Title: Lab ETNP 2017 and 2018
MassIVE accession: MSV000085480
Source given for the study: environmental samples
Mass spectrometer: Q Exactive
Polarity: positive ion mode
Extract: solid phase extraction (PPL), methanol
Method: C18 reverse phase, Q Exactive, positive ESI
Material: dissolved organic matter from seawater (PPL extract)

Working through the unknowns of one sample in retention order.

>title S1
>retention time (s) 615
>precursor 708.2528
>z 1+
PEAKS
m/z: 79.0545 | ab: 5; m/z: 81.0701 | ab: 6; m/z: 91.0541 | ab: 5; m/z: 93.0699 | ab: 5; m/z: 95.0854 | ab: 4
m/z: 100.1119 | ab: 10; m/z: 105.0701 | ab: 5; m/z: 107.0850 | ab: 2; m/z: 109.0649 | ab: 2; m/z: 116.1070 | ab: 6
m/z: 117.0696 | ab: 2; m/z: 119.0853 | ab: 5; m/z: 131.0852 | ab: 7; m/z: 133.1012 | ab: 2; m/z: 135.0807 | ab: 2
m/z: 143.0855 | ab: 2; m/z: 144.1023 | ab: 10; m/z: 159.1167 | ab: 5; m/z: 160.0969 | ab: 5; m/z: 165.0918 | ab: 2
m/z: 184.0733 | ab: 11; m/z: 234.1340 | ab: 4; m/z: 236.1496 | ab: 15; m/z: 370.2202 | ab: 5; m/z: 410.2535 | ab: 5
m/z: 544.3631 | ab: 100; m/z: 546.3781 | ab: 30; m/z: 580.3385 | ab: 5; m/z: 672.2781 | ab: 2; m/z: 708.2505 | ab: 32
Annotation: By mass alone: 144.1023 C7H14NO2+, 131.0852 C10H11+, 116.1070 C6H14NO+, 100.1119 C6H14N+, 91.0541 C7H7+, 81.0701 C6H9+, 79.0545 C6H7+. No confident formula. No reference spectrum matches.

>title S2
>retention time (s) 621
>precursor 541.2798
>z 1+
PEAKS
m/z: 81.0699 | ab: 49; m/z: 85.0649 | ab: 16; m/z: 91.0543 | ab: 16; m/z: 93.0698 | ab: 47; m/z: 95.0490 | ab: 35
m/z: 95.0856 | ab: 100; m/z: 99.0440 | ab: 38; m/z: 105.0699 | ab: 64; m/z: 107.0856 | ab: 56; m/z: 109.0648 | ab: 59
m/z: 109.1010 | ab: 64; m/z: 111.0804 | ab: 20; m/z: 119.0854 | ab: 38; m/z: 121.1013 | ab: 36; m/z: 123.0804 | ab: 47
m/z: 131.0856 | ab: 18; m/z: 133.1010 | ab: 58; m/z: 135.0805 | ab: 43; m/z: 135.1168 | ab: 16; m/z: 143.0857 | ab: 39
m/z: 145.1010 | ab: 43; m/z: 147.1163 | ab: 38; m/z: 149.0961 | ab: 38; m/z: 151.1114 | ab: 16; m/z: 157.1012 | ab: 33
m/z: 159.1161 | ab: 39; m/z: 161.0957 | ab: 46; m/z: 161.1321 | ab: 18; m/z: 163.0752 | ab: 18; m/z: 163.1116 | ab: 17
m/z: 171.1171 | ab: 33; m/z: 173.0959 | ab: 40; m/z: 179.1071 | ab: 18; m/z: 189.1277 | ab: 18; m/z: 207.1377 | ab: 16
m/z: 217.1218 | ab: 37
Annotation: Tentative composition C31H41O8+. Estimated probability 0.84.
Peaks:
  217.1218 = C14H17O2+
  207.1377 = C13H19O2+
  189.1277 = C13H17O+
  179.1071 = C11H15O2+
  173.0959 = C12H13O+
  171.1171 = C13H15+
  163.1116 = C11H15O+
  163.0752 = C10H11O2+
  161.1321 = C12H17+
  161.0957 = C11H13O+
  159.1161 = C12H15+
  157.1012 = C12H13+
  151.1114 = C10H15O+
  149.0961 = C10H13O+
  147.1163 = C11H15+
  145.1010 = C11H13+
  143.0857 = C11H11+
  135.1168 = C10H15+
  135.0805 = C9H11O+
  133.1010 = C10H13+
  131.0856 = C10H11+
  123.0804 = C8H11O+
  121.1013 = C9H13+
  119.0854 = C9H11+
  111.0804 = C7H11O+
  109.1010 = C8H13+
  109.0648 = C7H9O+
  107.0856 = C8H11+
  105.0699 = C8H9+
  99.0440 = C5H7O2+
  95.0856 = C7H11+
  95.0490 = C6H7O+
  93.0698 = C7H9+
  91.0543 = C7H7+
  85.0649 = C5H9O+
  81.0699 = C6H9+

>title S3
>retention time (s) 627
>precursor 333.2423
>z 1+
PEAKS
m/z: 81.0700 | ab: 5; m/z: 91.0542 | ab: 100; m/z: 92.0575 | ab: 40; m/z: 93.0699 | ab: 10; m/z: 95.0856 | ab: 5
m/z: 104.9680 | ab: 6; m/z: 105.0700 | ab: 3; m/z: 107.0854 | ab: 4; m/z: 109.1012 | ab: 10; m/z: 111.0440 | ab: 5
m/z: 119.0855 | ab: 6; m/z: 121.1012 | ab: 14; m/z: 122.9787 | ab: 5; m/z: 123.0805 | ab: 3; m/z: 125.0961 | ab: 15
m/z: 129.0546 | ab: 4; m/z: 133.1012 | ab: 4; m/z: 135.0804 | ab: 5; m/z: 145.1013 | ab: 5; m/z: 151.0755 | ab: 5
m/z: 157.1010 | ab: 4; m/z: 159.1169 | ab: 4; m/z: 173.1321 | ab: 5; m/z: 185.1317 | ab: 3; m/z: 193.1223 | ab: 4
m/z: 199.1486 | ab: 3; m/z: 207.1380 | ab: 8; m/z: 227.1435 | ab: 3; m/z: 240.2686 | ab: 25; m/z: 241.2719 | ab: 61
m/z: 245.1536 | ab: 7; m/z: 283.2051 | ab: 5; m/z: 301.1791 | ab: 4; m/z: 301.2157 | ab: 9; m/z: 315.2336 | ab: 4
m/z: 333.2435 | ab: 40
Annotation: The ion is C21H33O3+. A better scan would help confirm this. Estimated probability 0.90.
Peaks:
  333.2435 = C21H33O3+ (precursor)
  301.2157 = C20H29O2+ loss of CH4O
  283.2051 = C20H27O+ loss of CH6O2
  245.1536 = C16H21O2+ loss of C5H12O
  207.1380 = C13H19O2+
  193.1223 = C12H17O2+
  173.1321 = C13H17+
  159.1169 = C12H15+
  151.0755 = C9H11O2+
  145.1013 = C11H13+
  135.0804 = C9H11O+
  133.1012 = C10H13+
  125.0961 = C8H13O+
  121.1012 = C9H13+
  119.0855 = C9H11+
  111.0440 = C6H7O2+
  109.1012 = C8H13+
  107.0854 = C8H11+
  95.0856 = C7H11+
  93.0699 = C7H9+
  91.0542 = C7H7+
  81.0700 = C6H9+

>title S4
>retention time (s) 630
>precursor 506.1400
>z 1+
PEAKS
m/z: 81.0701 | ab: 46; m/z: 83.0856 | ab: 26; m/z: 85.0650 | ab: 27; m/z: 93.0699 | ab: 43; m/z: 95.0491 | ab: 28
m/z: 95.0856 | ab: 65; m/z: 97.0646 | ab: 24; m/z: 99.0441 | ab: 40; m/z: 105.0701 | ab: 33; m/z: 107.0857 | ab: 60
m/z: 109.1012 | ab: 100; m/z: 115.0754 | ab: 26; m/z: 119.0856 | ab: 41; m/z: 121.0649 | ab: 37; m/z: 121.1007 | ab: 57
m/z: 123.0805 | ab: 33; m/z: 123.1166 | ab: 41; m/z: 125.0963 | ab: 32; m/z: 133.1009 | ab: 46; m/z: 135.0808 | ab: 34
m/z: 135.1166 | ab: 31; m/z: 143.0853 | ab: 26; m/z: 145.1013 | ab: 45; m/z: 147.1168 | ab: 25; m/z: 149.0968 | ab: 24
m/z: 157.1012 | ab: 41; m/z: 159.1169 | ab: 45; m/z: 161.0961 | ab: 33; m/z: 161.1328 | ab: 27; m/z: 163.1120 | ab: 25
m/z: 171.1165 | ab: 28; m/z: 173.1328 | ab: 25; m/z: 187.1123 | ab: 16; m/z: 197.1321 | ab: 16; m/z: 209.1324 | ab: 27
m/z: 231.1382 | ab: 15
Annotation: By mass alone: 173.1328 C13H17+, 171.1165 C13H15+, 163.1120 C11H15O+, 161.1328 C12H17+, 159.1169 C12H15+, 157.1012 C12H13+, 147.1168 C11H15+, 145.1013 C11H13+, 143.0853 C11H11+, 135.1166 C10H15+, 135.0808 C9H11O+, 133.1009 C10H13+, 125.0963 C8H13O+, 123.1166 C9H15+, 123.0805 C8H11O+, 121.1007 C9H13+, 121.0649 C8H9O+, 119.0856 C9H11+, 115.0754 C6H11O2+, 109.1012 C8H13+, 107.0857 C8H11+, 105.0701 C8H9+, 99.0441 C5H7O2+, 97.0646 C6H9O+, 95.0856 C7H11+, 95.0491 C6H7O+, 93.0699 C7H9+, 85.0650 C5H9O+, 83.0856 C6H11+, 81.0701 C6H9+. Tentative formulas, best first: C22H24N3O11+ (score 0.28, explains 100%). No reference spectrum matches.

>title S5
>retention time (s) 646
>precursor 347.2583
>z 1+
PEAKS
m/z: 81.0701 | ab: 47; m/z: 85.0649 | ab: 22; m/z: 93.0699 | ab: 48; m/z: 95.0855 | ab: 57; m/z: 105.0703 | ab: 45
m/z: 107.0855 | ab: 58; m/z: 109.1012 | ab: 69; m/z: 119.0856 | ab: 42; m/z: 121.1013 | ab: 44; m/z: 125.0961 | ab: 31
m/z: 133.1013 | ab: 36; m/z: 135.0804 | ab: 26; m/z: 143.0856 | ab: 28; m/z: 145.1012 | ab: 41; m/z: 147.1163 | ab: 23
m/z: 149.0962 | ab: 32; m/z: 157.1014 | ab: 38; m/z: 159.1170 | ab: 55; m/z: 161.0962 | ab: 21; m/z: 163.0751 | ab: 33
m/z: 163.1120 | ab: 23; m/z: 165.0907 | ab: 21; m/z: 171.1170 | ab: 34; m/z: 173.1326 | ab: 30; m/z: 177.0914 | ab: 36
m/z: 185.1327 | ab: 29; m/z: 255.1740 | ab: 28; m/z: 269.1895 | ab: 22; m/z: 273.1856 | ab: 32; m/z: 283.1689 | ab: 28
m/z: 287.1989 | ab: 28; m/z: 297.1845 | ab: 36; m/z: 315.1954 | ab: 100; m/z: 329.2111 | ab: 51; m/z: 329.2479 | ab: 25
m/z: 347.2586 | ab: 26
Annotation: The ion is C22H35O3+. Estimated probability 1.00.
Peaks:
  347.2586 = C22H35O3+ (precursor)
  329.2479 = C22H33O2+ loss of H2O
  273.1856 = C18H25O2+ loss of C4H10O
  269.1895 = C19H25O+ loss of C3H10O2
  185.1327 = C14H17+
  177.0914 = C11H13O2+
  173.1326 = C13H17+
  171.1170 = C13H15+
  165.0907 = C10H13O2+
  163.1120 = C11H15O+
  163.0751 = C10H11O2+
  161.0962 = C11H13O+
  159.1170 = C12H15+
  157.1014 = C12H13+
  149.0962 = C10H13O+
  147.1163 = C11H15+
  145.1012 = C11H13+
  143.0856 = C11H11+
  135.0804 = C9H11O+
  133.1013 = C10H13+
  125.0961 = C8H13O+
  121.1013 = C9H13+
  119.0856 = C9H11+
  109.1012 = C8H13+
  107.0855 = C8H11+
  105.0703 = C8H9+
  95.0855 = C7H11+
  93.0699 = C7H9+
  85.0649 = C5H9O+
  81.0701 = C6H9+

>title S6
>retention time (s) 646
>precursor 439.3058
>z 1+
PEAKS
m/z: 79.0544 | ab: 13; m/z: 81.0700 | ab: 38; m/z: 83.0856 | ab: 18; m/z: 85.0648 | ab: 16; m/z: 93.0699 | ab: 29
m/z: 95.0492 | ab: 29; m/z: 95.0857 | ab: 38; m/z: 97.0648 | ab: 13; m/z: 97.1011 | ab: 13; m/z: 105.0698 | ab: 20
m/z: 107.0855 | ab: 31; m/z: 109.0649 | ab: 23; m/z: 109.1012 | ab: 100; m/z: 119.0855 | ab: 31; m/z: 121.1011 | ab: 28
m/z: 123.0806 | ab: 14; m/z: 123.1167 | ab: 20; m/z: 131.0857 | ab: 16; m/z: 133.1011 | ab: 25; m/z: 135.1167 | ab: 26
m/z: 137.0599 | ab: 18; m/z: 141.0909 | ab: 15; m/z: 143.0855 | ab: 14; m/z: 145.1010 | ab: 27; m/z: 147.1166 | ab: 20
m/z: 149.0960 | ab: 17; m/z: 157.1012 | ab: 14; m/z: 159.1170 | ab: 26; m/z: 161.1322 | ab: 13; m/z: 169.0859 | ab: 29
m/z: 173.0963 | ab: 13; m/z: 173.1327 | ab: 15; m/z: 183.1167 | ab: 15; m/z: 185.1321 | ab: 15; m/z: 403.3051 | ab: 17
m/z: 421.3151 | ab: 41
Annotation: Likely formula C25H42O6 ([M+H]+, ion C25H43O6+). Estimated probability 0.89.
Peaks:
  185.1321 = C14H17+
  183.1167 = C14H15+
  173.1327 = C13H17+
  173.0963 = C12H13O+
  169.0859 = C9H13O3+
  161.1322 = C12H17+
  159.1170 = C12H15+
  157.1012 = C12H13+
  149.0960 = C10H13O+
  147.1166 = C11H15+
  145.1010 = C11H13+
  143.0855 = C11H11+
  141.0909 = C8H13O2+
  137.0599 = C8H9O2+
  135.1167 = C10H15+
  133.1011 = C10H13+
  131.0857 = C10H11+
  123.1167 = C9H15+
  123.0806 = C8H11O+
  121.1011 = C9H13+
  119.0855 = C9H11+
  109.1012 = C8H13+
  109.0649 = C7H9O+
  107.0855 = C8H11+
  105.0698 = C8H9+
  97.1011 = C7H13+
  97.0648 = C6H9O+
  95.0857 = C7H11+
  95.0492 = C6H7O+
  93.0699 = C7H9+
  85.0648 = C5H9O+
  83.0856 = C6H11+
  81.0700 = C6H9+
  79.0544 = C6H7+

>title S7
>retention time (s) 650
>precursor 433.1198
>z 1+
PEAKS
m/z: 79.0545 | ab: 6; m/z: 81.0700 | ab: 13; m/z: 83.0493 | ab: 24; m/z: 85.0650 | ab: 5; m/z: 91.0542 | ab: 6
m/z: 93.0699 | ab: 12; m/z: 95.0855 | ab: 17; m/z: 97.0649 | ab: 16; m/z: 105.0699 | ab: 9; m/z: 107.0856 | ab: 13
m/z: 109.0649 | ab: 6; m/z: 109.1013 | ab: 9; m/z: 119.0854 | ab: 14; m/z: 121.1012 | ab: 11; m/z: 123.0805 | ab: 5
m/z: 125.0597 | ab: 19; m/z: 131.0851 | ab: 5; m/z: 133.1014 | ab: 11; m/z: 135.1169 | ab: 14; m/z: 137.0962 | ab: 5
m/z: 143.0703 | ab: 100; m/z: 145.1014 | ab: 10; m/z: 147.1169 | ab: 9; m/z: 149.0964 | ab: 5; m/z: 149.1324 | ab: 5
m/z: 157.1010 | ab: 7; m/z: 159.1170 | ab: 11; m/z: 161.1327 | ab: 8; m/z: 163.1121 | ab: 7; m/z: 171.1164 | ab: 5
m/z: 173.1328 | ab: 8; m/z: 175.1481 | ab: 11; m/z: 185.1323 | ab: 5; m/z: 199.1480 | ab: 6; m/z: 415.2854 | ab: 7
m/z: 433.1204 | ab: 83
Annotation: By mass alone: 173.1328 C13H17+, 171.1164 C13H15+, 163.1121 C11H15O+, 161.1327 C12H17+, 159.1170 C12H15+, 157.1010 C12H13+, 149.1324 C11H17+, 149.0964 C10H13O+, 147.1169 C11H15+, 145.1014 C11H13+, 143.0703 C7H11O3+, 137.0962 C9H13O+, 135.1169 C10H15+, 133.1014 C10H13+, 131.0851 C10H11+, 125.0597 C7H9O2+, 121.1012 C9H13+, 119.0854 C9H11+, 109.1013 C8H13+, 109.0649 C7H9O+, 107.0856 C8H11+, 105.0699 C8H9+, 97.0649 C6H9O+, 95.0855 C7H11+, 93.0699 C7H9+, 91.0542 C7H7+, 85.0650 C5H9O+, 83.0493 C5H7O+, 81.0700 C6H9+, 79.0545 C6H7+. No confident formula. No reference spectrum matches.

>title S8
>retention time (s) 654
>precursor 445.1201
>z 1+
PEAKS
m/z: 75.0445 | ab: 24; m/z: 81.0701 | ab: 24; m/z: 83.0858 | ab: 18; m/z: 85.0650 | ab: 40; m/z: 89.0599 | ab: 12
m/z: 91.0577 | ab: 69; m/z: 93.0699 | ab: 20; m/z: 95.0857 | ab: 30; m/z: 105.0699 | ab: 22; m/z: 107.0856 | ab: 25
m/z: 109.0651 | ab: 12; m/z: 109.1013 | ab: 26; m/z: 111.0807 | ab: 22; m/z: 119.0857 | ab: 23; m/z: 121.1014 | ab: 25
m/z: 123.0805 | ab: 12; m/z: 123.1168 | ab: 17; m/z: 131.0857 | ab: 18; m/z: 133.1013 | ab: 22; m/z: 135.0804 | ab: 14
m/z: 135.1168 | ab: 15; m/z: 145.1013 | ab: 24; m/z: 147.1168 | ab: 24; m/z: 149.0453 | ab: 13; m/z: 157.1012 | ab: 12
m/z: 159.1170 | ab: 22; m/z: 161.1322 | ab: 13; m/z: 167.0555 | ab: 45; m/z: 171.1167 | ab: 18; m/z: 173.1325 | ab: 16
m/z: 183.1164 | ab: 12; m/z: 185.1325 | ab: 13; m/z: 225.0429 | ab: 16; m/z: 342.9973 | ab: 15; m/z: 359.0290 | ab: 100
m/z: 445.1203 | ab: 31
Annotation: Tentative composition C23H20F3N2O2S+. Another ion of the same compound would help confirm this. Estimated probability 0.71.
Peaks:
  445.1203 = C23H20F3N2O2S+ (precursor)
  185.1325 = C14H17+
  183.1164 = C14H15+
  173.1325 = C13H17+
  171.1167 = C13H15+
  161.1322 = C12H17+
  159.1170 = C12H15+
  157.1012 = C12H13+
  147.1168 = C11H15+
  145.1013 = C11H13+
  135.1168 = C10H15+
  135.0804 = C9H11O+
  133.1013 = C10H13+
  123.1168 = C9H15+
  123.0805 = C8H11O+
  111.0807 = C7H11O+
  109.1013 = C8H13+
  107.0856 = C8H11+
  105.0699 = C8H9+
  95.0857 = C7H11+
  93.0699 = C7H9+
  91.0577 = C4H11S+
  85.0650 = C5H9O+
  83.0858 = C6H11+
  81.0701 = C6H9+
  75.0445 = C3H7O2+

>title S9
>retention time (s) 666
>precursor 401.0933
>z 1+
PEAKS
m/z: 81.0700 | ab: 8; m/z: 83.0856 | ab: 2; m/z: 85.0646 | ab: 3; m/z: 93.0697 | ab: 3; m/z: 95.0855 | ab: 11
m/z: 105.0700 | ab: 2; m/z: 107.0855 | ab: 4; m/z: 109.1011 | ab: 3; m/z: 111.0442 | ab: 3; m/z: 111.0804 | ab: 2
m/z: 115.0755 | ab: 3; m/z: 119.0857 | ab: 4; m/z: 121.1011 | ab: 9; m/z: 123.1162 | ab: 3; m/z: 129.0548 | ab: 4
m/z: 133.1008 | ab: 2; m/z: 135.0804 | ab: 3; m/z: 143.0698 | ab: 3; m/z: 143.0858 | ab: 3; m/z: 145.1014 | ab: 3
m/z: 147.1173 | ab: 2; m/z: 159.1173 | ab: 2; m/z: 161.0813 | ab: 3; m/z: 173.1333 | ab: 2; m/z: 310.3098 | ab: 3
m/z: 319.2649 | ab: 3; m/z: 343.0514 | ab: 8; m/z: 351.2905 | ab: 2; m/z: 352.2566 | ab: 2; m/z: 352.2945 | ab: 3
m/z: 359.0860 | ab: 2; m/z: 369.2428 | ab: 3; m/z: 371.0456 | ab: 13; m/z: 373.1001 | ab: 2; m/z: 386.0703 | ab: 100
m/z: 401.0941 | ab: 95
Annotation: Tentative formulas, best first: C13H21O14+ (score 0.79, explains 83%). Assuming C13H21O14+: main product ions: 371.0456 C11H15O14+, 343.0514 C10H15O13+, 121.1011 C9H13+, 107.0855 C8H11+, 95.0855 C7H11+, 81.0700 C6H9+. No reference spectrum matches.

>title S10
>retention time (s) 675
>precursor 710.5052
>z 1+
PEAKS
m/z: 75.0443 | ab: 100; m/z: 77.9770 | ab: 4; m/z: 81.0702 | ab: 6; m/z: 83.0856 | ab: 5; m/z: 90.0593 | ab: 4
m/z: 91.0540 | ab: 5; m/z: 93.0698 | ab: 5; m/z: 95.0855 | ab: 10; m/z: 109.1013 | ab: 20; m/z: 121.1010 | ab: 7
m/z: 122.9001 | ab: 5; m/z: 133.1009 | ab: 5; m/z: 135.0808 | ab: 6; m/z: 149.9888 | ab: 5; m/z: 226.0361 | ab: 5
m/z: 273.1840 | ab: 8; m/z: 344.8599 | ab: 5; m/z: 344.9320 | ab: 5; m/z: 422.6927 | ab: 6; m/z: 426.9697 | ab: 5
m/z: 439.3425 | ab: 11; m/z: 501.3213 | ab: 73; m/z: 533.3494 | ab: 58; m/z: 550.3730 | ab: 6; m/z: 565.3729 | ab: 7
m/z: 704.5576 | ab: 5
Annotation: By mass alone: 135.0808 C9H11O+, 133.1009 C10H13+, 121.1010 C9H13+, 109.1013 C8H13+, 95.0855 C7H11+, 83.0856 C6H11+, 81.0702 C6H9+, 75.0443 C3H7O2+. No confident formula. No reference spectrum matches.

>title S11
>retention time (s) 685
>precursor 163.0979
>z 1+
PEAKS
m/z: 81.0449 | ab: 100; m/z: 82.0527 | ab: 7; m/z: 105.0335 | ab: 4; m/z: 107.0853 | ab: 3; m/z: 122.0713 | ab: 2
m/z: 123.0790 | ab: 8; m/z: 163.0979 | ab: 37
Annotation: The ion is C8H11N4+. A better scan would help confirm this. Estimated probability 0.98.
Peaks:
  163.0979 = C8H11N4+ (precursor)
  81.0449 = C4H5N2+ loss of C4H6N2

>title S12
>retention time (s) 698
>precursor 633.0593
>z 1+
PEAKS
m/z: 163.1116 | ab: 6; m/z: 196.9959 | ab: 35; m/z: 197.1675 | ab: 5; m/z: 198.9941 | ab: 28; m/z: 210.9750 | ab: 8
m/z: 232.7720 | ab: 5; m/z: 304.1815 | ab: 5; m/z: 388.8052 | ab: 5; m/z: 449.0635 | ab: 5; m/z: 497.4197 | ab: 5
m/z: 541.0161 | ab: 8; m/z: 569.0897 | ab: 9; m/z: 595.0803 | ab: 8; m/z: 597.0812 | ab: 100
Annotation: Precursor loses HCl to 597.0812. By mass alone: 163.1116 C11H15O+. No confident formula. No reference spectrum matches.
